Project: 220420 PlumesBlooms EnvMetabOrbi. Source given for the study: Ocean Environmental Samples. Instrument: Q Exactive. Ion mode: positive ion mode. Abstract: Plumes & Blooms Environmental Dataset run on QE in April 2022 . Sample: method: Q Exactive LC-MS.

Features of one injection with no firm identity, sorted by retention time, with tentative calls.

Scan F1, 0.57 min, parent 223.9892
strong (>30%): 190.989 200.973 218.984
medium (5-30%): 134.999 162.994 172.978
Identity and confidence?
Likely metal adduct ion.

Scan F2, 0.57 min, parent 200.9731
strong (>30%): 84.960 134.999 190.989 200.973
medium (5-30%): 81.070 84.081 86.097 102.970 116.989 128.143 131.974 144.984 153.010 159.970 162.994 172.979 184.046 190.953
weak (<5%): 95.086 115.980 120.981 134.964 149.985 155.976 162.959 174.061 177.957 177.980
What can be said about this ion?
Likely calcium adduct ion: CaC8H3NO3+.

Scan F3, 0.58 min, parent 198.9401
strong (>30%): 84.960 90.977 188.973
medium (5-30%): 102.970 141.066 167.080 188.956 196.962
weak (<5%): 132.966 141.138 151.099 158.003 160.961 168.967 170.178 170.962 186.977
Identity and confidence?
Likely inorganic or metal-containing ion.

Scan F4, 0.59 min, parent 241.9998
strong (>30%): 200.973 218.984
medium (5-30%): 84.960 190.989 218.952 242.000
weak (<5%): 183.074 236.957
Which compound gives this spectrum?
Likely inorganic or metal-containing ion.

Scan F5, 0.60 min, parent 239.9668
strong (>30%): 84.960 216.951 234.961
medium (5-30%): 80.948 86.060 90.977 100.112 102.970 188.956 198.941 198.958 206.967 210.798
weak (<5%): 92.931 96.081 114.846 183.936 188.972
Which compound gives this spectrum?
Likely inorganic or metal-containing ion.

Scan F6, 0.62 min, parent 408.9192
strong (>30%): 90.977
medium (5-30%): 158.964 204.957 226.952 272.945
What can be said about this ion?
Likely inorganic or metal-containing ion.

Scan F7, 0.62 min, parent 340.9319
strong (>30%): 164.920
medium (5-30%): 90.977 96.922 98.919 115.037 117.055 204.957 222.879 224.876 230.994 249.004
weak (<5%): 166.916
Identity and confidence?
Likely inorganic or metal-containing ion. A better scan would help confirm this.

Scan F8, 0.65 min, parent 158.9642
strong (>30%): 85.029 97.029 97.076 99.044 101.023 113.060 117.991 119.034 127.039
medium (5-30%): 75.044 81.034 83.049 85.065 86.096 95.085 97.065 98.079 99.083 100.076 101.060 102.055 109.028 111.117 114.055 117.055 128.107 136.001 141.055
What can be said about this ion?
No annotation.

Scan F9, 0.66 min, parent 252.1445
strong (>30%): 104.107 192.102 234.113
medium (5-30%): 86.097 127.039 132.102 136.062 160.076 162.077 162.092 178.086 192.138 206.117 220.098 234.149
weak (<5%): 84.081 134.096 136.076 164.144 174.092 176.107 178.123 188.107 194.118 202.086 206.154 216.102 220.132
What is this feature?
Best ion formula, uncertain: C10H22NO6+. A better scan would help confirm this.

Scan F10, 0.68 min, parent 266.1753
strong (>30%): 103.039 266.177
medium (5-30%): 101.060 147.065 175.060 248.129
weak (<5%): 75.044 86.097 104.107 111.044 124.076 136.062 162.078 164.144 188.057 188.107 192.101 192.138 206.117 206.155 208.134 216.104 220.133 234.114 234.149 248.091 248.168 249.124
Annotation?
Fragments with one fitting formula: 164.144 C11H18N+, 104.107 C5H14NO+, 103.039 C4H7O3+, 101.060 C5H9O2+, 86.097 C5H12N+, 75.044 C3H7O2+.

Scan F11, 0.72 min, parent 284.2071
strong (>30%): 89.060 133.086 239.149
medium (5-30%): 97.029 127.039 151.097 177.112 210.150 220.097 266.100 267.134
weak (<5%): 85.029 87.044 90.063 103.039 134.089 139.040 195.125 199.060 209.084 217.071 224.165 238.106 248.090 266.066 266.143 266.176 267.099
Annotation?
C12H30NO6+; most likely C12H26O6 as [M+NH4]+. No structure assigned. Likely class: Organooxygen compounds.
Annotated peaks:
- 89.060 C4H9O2+ (C8H21NO4 lost)
- 97.029 C5H5O2+ (C7H25NO4 lost)
- 127.039 C6H7O3+ (C6H23NO3 lost)
- 133.086 C6H13O3+ (C6H17NO3 lost)
- 151.097 C6H15O4+ (C6H15NO2 lost)
- 239.149 C10H23O6+ (C2H7N lost)
Chance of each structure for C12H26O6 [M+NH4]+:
- 0.41 3,6,9,12,15-Pentaoxaheptadecan-1-ol, CCOCCOCCOCCOCCOCCO
- 0.59 not listed

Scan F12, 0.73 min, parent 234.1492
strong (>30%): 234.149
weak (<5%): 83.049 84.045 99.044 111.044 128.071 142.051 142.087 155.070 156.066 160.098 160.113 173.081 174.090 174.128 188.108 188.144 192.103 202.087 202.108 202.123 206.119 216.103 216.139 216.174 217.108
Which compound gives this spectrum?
Ion formula C14H20NO2+; adduct and structure open. A better scan would help confirm this.
Annotated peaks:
- 83.049 C5H7O+ (C9H13NO lost)
- 84.045 C4H6NO+ (C10H14O lost)
- 99.044 C5H7O2+ (C9H13N lost)
- 111.044 C6H7O2+ (C8H13N lost)
- 128.071 C6H10NO2+ (C8H10 lost)
- 142.087 C7H12NO2+ (C7H8 lost)
- 160.113 C11H14N+ (C3H6O2 lost)
- 174.128 C12H16N+ (C2H4O2 lost)
- 188.108 C12H14NO+ (C2H6O lost)
- 188.144 C13H18N+ (CH2O2 lost)
- 192.103 C11H14NO2+ (C3H6 lost)
- 202.123 C13H16NO+ (CH4O lost)
- 216.139 C14H18NO+ (H2O lost)
- 234.149 C14H20NO2+ precursor

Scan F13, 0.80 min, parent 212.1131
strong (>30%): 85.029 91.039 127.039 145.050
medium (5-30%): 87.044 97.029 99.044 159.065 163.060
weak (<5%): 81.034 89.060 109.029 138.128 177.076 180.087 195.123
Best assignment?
Tentatively Methyl beta-galactoside, COC1OC(CO)C(O)C(O)C1O or a related isomer (C7H14O6, [M+NH4]+). Likely class: Organooxygen compounds.
Annotated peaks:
- 85.029 C4H5O2+ (C3H13NO4 lost)
- 87.044 C4H7O2+ (C3H11NO4 lost)
- 89.060 C4H9O2+ (C3H9NO4 lost)
- 91.039 C3H7O3+ (C4H11NO3 lost)
- 97.029 C5H5O2+ (C2H13NO4 lost)
- 99.044 C5H7O2+ (C2H11NO4 lost)
- 127.039 C6H7O3+ (CH11NO3 lost)
- 145.050 C6H9O4+ (CH9NO2 lost)
- 159.065 C7H11O4+ (2 H2O + NH3 lost)
- 163.060 C6H11O5+ (CH7NO lost)
Chance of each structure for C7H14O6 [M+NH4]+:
- 0.51 Methyl beta-galactoside, COC1OC(CO)C(O)C(O)C1O
- 0.11 1-(5-hydroxy-4-methoxy-1,3-dioxan-2-yl)ethane-1,2-diol, COC1OC(C(O)CO)OCC1O
- 0.38 not listed

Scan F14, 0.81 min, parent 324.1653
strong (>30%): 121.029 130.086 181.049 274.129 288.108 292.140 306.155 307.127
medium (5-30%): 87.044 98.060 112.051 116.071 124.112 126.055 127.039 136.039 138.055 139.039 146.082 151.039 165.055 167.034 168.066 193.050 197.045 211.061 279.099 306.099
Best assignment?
C13H26NO8+; most likely C13H25NO8 as [M+H]+. No structure assigned.
Annotated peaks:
- 87.044 C4H7O2+
- 98.060 C5H8NO+
- 116.071 C5H10NO2+
- 121.029 C7H5O2+
- 124.112 C8H14N+
- 126.055 C6H8NO2+ (C7H18O6 lost)
- 127.039 C6H7O3+ (C7H19NO5 lost)
- 130.086 C6H12NO2+ (C7H14O6 lost)
- 136.039 C7H6NO2+ (C6H20O6 lost)
- 138.055 C7H8NO2+ (C6H18O6 lost)
- 139.039 C7H7O3+ (C6H19NO5 lost)
- 146.082 C6H12NO3+ (C7H14O5 lost)
- 151.039 C8H7O3+ (C5H19NO5 lost)
- 165.055 C9H9O3+ (C4H17NO5 lost)
- 167.034 C8H7O4+ (C5H19NO4 lost)
- 168.066 C8H10NO3+ (C5H16O5 lost)
- 193.050 C10H9O4+ (C3H17NO4 lost)
- 211.061 C10H11O5+ (C3H15NO3 lost)
- 274.129 C12H20NO6+ (CH6O2 lost)
- 292.140 C12H22NO7+ (CH4O lost)
- 306.155 C13H24NO7+ (H2O lost)

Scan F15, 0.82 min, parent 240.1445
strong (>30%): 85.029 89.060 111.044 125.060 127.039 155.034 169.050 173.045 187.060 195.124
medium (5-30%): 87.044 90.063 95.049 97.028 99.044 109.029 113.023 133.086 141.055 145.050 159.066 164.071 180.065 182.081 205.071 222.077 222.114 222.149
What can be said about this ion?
Best ion formula, uncertain: C9H22NO6+. The call may need more than this one scan.
Annotated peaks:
- 85.029 C4H5O2+ (C5H17NO4 lost)
- 87.044 C4H7O2+ (C5H15NO4 lost)
- 89.060 C4H9O2+ (C5H13NO4 lost)
- 95.049 C6H7O+ (C3H15NO5 lost)
- 97.028 C5H5O2+ (C4H17NO4 lost)
- 99.044 C5H7O2+ (C4H15NO4 lost)
- 109.029 C6H5O2+ (C3H17NO4 lost)
- 111.044 C6H7O2+ (C3H15NO4 lost)
- 113.023 C5H5O3+ (C4H17NO3 lost)
- 125.060 C7H9O2+ (C2H13NO4 lost)
- 127.039 C6H7O3+ (C3H15NO3 lost)
- 133.086 C6H13O3+ (C3H9NO3 lost)
- 141.055 C7H9O3+ (C2H13NO3 lost)
- 145.050 C6H9O4+ (C3H13NO2 lost)
- 159.066 C7H11O4+ (C2H11NO2 lost)
- 195.124 C8H19O5+ (CH3NO lost)
